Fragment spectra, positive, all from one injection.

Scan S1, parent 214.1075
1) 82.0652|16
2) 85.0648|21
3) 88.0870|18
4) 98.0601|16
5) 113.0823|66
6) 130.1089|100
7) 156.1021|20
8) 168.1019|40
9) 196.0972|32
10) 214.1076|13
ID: Neutral losses: H2O to 196.0972, CH2O2 to 168.1019, C5H7NO3 to 85.0648, C5H8O4 to 82.0652. Composition C10H16NO4+; not identified further. RT = 80 s

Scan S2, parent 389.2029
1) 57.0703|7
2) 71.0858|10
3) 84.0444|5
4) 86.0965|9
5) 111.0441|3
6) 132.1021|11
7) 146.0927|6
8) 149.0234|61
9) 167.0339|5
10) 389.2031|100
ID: Small ions: 146.0927 C5H12N3O2+, 132.1021 C6H14NO2+, 111.0441 C6H7O2+, 86.0965 C5H12N+, 84.0444 C4H6NO+, 71.0858 C5H11+, 57.0703 C4H9+. RT = 75 s

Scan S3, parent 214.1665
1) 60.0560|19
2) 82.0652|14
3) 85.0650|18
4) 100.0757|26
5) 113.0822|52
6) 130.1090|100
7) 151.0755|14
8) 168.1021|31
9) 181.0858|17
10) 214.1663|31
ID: Small ions: 113.0822 C4H9N4+. RT = 83 s

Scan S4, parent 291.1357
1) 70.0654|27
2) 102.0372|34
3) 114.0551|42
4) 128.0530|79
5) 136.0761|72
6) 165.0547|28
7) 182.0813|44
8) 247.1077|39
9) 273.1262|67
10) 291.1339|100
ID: Neutral losses: H2O to 273.1262. Small ions: 136.0761 C8H10NO+, 114.0551 C5H8NO2+, 70.0654 C4H8N+. Commonly read as 136.0761 (tyrosine immonium), 70.0654 (proline immonium), though other structures fit. RT = 79 s

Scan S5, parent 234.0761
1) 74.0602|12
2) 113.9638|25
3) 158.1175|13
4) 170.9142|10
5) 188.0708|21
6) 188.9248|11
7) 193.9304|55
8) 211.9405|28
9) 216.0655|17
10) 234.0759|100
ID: Neutral losses: H2O to 216.0655, CH2O2 to 188.0708. Composition C12H12NO4+; not identified further. This scan alone may not settle the call. RT = 86 s

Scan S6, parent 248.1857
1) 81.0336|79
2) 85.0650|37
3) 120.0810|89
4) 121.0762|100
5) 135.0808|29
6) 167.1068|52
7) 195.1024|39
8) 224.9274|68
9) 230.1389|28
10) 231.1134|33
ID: Likely formula C12H25NO4 ([M+H]+, ion C12H26NO4+). This scan alone may not settle the call. Estimated probability 0.73. RT = 85 s

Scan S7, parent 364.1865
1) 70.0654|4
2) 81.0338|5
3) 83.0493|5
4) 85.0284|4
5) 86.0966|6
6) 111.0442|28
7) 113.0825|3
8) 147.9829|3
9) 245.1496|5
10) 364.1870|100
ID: Tentatively OCc1ccc(CNC2(Cc3cc(CN4CCOCC4)on3)COC2)o1 (C18H25N3O5, [M+H]+). Estimated probability 0.68. RT = 74 s.
Possible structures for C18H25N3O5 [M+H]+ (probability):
0.68 OCc1ccc(CNC2(Cc3cc(CN4CCOCC4)on3)COC2)o1
0.32 something else

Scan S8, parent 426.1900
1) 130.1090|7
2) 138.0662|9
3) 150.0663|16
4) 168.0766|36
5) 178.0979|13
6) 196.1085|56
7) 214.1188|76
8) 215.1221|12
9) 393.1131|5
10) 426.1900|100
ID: Assigned ions: 214.1188 C9H16N3O3+, 196.1085 C9H14N3O2+, 168.0766 C7H10N3O2+, 150.0663 C7H8N3O+. Tentatively urapidil, COc1ccccc1N1CCN(CCCNc2cc(=O)n(C)c(=O)n2C)CC1 (C20H29N5O3, [M+K]+). Estimated probability 0.58. RT = 83 s

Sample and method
Organism or sample type: Homo sapiens
Mass spectrometer: Q Exactive
Clinical group: schizophrenia
Method: positive mode, Q Exactive
Material: stool
Project: Schizophrenia and aging study
